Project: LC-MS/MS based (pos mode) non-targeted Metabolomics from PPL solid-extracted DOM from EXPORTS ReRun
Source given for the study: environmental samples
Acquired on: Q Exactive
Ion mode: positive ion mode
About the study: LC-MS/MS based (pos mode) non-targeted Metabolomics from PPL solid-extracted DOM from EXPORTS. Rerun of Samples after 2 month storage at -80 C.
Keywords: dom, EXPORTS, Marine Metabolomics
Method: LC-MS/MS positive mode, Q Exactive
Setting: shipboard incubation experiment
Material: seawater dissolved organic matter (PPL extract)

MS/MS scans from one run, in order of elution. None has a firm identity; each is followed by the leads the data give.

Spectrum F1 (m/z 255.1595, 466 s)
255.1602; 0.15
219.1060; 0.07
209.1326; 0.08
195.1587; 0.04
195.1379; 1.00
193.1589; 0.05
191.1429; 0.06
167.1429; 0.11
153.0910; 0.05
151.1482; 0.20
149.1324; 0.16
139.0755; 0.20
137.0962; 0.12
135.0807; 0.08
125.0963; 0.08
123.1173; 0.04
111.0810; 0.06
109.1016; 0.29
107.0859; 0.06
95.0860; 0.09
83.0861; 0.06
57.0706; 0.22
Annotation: C14H23O4+; most likely C14H22O4 as [M+H]+. No structure assigned.
Peak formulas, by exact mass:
- 255.1602 precursor
- 195.1379 C12H19O2+
- 193.1589 C13H21O+
- 191.1429 C13H19O+
- 167.1429 C11H19O+
- 153.0910 C9H13O2+
- 151.1482 C11H19+
- 149.1324 C11H17+
- 139.0755 C8H11O2+
- 137.0962 C9H13O+
- 135.0807 C9H11O+
- 125.0963 C8H13O+
- 123.1173 C9H15+
- 111.0810 C7H11O+
- 109.1016 C8H13+
- 107.0859 C8H11+
- 95.0860 C7H11+
- 83.0861 C6H11+
- 57.0706 C4H9+

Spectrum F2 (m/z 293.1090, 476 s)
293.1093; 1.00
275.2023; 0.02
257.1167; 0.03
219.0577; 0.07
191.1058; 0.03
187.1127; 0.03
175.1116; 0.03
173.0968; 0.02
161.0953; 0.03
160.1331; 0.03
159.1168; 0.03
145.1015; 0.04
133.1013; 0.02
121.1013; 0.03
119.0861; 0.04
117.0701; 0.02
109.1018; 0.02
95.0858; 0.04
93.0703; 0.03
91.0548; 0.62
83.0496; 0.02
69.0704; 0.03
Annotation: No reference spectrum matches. Ranked ion formulas (unconfirmed): C20H18Cl+ 0.38; C9H17N4O7+ 0.10. Fragments with one fitting formula: 91.0548 C7H7+. Commonly read as 91.0548 (benzyl or tropylium), though other structures fit.

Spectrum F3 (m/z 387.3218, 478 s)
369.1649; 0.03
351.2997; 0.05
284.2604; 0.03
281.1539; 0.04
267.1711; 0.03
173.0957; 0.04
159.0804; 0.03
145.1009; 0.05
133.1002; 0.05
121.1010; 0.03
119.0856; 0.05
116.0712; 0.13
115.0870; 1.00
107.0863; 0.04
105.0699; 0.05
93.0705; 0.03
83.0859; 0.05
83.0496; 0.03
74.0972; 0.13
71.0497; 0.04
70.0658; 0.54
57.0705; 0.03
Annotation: Tentatively 3-hydroxyhexadecanoyl ornithine, CCCCCCCCCCCCCC(O)CC(=O)NC(CCCN)C(=O)O or a related isomer (C21H42N2O4, [M+H]+). Likely class: Carboxylic acids and derivatives.
Peak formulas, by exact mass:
- 173.0957 C12H13O+
- 145.1009 C11H13+
- 119.0856 C9H11+
- 116.0712 C5H10NO2+
- 115.0870 C5H11N2O+
- 105.0699 C8H9+
- 83.0859 C6H11+
- 74.0972 C4H12N+
- 71.0497 C4H7O+
- 70.0658 C4H8N+
Structure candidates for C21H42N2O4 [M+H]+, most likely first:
- 3-hydroxyhexadecanoyl ornithine, CCCCCCCCCCCCCC(O)CC(=O)NC(CCCN)C(=O)O 0.53
- not listed 0.47
